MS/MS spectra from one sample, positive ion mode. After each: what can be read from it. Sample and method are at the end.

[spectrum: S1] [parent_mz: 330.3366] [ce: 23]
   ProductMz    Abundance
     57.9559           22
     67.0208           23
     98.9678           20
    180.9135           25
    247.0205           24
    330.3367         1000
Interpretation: Ion formula probably C20H44NO2+. The spectrum may be mixed. RT 244 s.

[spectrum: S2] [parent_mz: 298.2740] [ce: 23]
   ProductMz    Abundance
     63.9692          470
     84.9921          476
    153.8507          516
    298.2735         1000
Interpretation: Ion formula probably C18H36NO2+. Much of the strong signal is not assigned to this ion. RT 241 s.

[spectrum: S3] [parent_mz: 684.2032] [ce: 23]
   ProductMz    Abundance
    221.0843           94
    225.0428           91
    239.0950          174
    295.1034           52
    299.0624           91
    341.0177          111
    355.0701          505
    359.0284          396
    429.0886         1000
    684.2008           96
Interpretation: Reads as siloxane background ion. (p = 0.95). RT 247 s.

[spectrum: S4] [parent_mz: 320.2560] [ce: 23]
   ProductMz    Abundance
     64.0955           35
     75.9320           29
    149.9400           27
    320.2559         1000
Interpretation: Ion formula C18H35NNaO2+; adduct and structure open. Another ion of the same compound would help confirm this. RT 242 s.

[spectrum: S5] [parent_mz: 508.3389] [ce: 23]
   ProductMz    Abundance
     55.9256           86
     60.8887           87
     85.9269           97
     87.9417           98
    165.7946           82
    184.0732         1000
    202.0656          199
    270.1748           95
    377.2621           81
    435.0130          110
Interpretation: Probably LPC 17:1, C25H50NO7P, as [M+H]+. This scan alone may not settle the call. (p = 0.77). RT 246 s.
Peak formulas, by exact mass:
184.0732 = C5H15NO4P+

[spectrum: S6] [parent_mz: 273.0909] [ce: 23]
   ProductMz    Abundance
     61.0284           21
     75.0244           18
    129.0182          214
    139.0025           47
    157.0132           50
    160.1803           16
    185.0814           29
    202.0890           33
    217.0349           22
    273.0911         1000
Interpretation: Ion formula probably C19H13O2+. This scan alone may not settle the call. The spectrum may be mixed. RT 254 s.

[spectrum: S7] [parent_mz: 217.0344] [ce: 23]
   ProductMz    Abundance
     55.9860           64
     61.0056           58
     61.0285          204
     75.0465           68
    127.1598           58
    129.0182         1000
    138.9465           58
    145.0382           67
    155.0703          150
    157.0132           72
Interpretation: Ion formula probably C8H9O7+. This spectrum alone may not be enough to confirm it. (p = 0.82). RT 254 s.
Peak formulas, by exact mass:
61.0285 = C2H5O2+
129.0182 = C5H5O4+ (loss of C3H4O3)
157.0132 = C6H5O5+ (loss of C2H4O2)
Possible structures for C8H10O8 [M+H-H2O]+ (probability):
7% Citric acid acetate, CC(=O)OC(CC(=O)O)(CC(=O)O)C(=O)O
6% Acetyl citrate, CC(=O)OC(=O)CC(O)(CC(=O)O)C(=O)O
3% 3-acetyloxycarbonyl-3-hydroxypentanedioic acid, CC(=O)OC(=O)C(O)(CC(=O)O)CC(=O)O
84% something else

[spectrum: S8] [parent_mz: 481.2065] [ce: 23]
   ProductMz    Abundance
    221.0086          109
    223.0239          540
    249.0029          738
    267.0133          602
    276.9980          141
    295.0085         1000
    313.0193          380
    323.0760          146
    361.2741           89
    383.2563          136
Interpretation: Ion C24H33O10+, likely [M+H]+ of C24H32O10; structure open. (p = 0.78). RT 255 s.
Peak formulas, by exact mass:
223.0239 = C10H7O6+
267.0133 = C11H7O8+
295.0085 = C12H7O9+
313.0193 = C12H9O10+
323.0760 = C15H15O8+

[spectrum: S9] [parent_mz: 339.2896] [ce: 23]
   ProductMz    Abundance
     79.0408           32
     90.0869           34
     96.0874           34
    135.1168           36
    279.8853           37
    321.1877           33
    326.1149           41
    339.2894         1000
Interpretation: Ion formula probably C21H39O3+. This scan alone may not settle the call. RT 255 s.

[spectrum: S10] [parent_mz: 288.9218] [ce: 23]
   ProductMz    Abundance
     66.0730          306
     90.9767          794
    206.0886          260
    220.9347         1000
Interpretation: Reads as inorganic or metal-containing ion. (p = 0.65). RT 250 s.

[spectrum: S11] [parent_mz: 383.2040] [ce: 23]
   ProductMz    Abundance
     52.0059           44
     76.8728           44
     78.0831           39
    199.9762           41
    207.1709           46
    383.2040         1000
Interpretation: Tentatively Tributyl citrate, CCCCOC(=O)CC(O)(CC(=O)OCCCC)C(=O)OCCCC (C18H32O7, [M+Na]+). RT 240 s.

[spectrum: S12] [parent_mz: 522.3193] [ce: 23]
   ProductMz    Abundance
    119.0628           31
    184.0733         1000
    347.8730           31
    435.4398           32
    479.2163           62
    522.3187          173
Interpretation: Ion formula probably C25H49NO8P+. Likely class: Glycerophospholipids. (p = 0.74). RT 242 s.
Peak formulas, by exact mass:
184.0733 = C5H15NO4P+
522.3187 = precursor

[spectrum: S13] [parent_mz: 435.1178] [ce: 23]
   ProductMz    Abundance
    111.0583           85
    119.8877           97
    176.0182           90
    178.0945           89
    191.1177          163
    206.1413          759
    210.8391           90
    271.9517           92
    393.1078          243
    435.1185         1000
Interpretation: [M+H]+ of C18H19ClN6O5, probably CCN(CC)c1ccc(N=Nc2c(Cl)cc([N+](=O)[O-])cc2[N+](=O)[O-])c(NC(C)=O)c1. Likely class: Benzene and substituted derivatives. (p = 0.77). RT 248 s.
Peak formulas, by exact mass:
191.1177 = C11H15N2O+
206.1413 = C12H18N2O+•
393.1078 = C16H18ClN6O4+ (loss of C2H2O)
435.1185 = precursor
Possible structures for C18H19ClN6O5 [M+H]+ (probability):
77% CCN(CC)c1ccc(N=Nc2c(Cl)cc([N+](=O)[O-])cc2[N+](=O)[O-])c(NC(C)=O)c1
23% something else

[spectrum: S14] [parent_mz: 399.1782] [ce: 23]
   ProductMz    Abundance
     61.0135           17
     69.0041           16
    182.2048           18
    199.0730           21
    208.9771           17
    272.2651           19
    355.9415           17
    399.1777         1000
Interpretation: Ion formula probably C21H28NaO6+. This scan alone may not settle the call. RT 254 s.

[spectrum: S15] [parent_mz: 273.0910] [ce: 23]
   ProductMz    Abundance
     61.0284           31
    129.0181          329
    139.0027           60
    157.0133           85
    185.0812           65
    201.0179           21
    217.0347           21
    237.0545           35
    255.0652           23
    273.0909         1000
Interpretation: Ion formula probably C19H13O2+. This scan alone may not settle the call. The spectrum may be mixed. RT 243 s.

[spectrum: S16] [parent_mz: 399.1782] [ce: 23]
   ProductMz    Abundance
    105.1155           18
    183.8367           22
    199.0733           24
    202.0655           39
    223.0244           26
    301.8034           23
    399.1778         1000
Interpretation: Ion formula probably C21H28NaO6+. This scan alone may not settle the call. RT 242 s.

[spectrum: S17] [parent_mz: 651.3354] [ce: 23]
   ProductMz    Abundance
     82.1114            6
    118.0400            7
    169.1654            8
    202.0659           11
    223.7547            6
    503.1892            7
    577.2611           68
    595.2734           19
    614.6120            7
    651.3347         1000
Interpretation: Ion formula probably C32H52NaO12+. This scan alone may not settle the call. (p = 0.82). RT 253 s.
Peak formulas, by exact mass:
577.2611 = C28H42NaO11+ (loss of C4H10O)
595.2734 = C28H44NaO12+ (loss of C4H8)
651.3347 = precursor

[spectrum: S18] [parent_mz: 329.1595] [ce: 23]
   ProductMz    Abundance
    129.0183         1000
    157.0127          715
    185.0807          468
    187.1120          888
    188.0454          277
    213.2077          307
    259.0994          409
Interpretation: Ion formula probably C16H25O7+. (p = 0.59). RT 251 s.
Peak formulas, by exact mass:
129.0183 = C5H5O4+
157.0127 = C6H5O5+
185.0807 = C9H13O4+
187.1120 = C13H15O+
Possible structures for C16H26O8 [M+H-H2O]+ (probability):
6% CCCCOC(=O)CC(O)(CC(=O)OC(C)=O)C(=O)OCCCC
4% CCCCOC(=O)CC(O)(CC(=O)OCCCC)C(=O)OC(C)=O
90% something else

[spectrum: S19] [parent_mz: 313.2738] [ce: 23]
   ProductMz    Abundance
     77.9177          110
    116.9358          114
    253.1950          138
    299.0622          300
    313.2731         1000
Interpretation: Ion formula probably C19H37O3+. This scan alone may not settle the call. RT 248 s.

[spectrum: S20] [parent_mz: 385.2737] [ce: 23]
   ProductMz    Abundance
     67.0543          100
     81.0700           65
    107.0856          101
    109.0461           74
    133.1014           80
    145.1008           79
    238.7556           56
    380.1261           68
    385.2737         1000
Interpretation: Ion formula probably C25H37O3+. (p = 0.74). RT 241 s.
Peak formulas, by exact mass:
67.0543 = C5H7+
81.0700 = C6H9+
107.0856 = C8H11+
133.1014 = C10H13+
145.1008 = C11H13+
385.2737 = precursor
Possible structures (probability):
20% Ophiobolin B, CC(C)=CCCC(C)C1(O)CCC2(C)CC3C(C(=O)CC3(C)O)C(C=O)=CCC21 as [M+H-H2O]+
7% CC1CC=C2C(CCCC2(C)C)C1(C)CCC1=CCC(c2ccoc2)OC1O as [M+H]+
5% CC(=O)C#CC1(O)CCC2(C)C(CCC3C2CCC2(C)C(C(C)=O)CCC32)C1 as [M+H]+
4% C=C1C=CC2C(C)(CC(O)C3C(C)(C)CCCC32C)OC2C=C(C)C(=O)CC12 as [M+H]+
64% something else

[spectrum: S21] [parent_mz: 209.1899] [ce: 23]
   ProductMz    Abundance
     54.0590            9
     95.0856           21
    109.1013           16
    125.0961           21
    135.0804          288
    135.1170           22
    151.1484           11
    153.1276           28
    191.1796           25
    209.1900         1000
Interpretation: Ion formula C14H25O+; adduct and structure open. The spectrum may be mixed. RT 252 s.

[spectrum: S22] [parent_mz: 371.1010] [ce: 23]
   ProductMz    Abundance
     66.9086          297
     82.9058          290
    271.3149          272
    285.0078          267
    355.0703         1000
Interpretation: Reads as siloxane background ion. This scan alone may not settle the call. (p = 0.93). RT 248 s.

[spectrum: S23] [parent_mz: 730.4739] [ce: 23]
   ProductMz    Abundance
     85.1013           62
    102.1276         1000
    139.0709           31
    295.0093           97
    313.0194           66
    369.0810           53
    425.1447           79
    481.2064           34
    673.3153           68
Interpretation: Unassigned. RT 255 s.

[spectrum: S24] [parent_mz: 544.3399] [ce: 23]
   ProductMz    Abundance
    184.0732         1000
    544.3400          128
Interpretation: Probably LPC 20:4, C28H50NO7P, as [M+H]+. (p = 0.82). RT 245 s.
Peak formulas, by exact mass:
184.0732 = C5H15NO4P+
544.3400 = precursor

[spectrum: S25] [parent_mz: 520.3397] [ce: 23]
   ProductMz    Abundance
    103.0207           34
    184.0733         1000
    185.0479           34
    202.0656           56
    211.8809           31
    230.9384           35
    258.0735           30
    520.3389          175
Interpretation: Probably LPC 18:2, C26H50NO7P, as [M+H]+. (p = 0.74). RT 249 s.
Peak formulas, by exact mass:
184.0733 = C5H15NO4P+
520.3389 = precursor

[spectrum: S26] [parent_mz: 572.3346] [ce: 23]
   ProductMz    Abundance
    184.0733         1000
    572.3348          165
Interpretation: Ion formula probably C29H51NO8P+. This scan alone may not settle the call. (p = 0.71). RT 254 s.
Peak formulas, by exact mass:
184.0733 = C5H15NO4P+
572.3348 = precursor

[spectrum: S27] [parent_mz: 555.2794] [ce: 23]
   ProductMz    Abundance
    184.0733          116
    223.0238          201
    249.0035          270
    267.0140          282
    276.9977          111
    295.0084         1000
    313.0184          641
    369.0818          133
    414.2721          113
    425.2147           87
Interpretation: Ion formula probably C28H43O11+. (p = 0.53). RT 253 s.
Peak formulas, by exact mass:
184.0733 = C9H12O4+•
223.0238 = C10H7O6+
267.0140 = C11H7O8+
295.0084 = C12H7O9+
313.0184 = C12H9O10+
369.0818 = C16H17O10+

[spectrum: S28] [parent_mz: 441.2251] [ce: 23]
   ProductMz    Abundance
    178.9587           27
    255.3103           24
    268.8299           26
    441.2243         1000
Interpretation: Ion formula probably C24H34NaO6+. Another ion of the same compound would help confirm this. RT 252 s.

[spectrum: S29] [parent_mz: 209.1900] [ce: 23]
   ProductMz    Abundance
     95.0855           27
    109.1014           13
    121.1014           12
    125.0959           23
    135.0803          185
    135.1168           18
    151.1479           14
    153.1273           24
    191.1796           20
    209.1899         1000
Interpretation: Ion formula C14H25O+; adduct and structure open. RT 241 s.

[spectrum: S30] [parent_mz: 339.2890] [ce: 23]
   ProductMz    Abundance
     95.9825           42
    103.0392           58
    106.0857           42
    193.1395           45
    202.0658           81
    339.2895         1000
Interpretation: Ion formula probably C21H39O3+. This scan alone may not settle the call. RT 243 s.

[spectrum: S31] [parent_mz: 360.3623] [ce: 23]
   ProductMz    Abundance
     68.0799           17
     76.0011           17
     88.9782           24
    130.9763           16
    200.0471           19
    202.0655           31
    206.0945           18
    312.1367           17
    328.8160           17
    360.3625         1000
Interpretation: Ion formula probably C25H46N+. This scan alone may not settle the call. RT 252 s.

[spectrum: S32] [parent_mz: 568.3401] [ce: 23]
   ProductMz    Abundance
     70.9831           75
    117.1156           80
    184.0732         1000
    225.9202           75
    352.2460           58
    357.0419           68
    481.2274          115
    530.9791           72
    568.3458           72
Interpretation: Tentatively the lipid LPC 22:6 (C30H50NO7P, [M+H]+). (p = 0.66). RT 245 s.
Peak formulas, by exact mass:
184.0732 = C5H15NO4P+
568.3458 = precursor

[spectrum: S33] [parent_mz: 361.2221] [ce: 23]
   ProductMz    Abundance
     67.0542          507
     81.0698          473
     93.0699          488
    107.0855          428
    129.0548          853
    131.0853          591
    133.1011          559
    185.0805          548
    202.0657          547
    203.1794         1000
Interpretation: Ion formula probably C18H33O7+. (p = 0.57). RT 241 s.
Peak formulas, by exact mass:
67.0542 = C5H7+
81.0698 = C6H9+
93.0699 = C7H9+
107.0855 = C8H11+
129.0548 = C6H9O3+
131.0853 = C10H11+
133.1011 = C10H13+
185.0805 = C9H13O4+
203.1794 = C15H23+

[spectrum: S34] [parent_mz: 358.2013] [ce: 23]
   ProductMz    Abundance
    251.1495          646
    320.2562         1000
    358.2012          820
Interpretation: Ion formula probably C21H28NO4+. This scan alone may not settle the call. RT 247 s.

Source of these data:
Species: Homo sapiens
Instrument: Thermo Orbitrap Exploris 240
Study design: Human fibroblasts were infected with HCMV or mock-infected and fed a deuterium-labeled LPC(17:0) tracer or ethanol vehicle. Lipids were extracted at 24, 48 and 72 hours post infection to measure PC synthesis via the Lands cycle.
Material: cultured fibroblast cells
Strain: HFF-hTERT fibroblasts
Time: 72 hours post infection
Treatment: mock infection
Run details: infection status: Uninfected
Title: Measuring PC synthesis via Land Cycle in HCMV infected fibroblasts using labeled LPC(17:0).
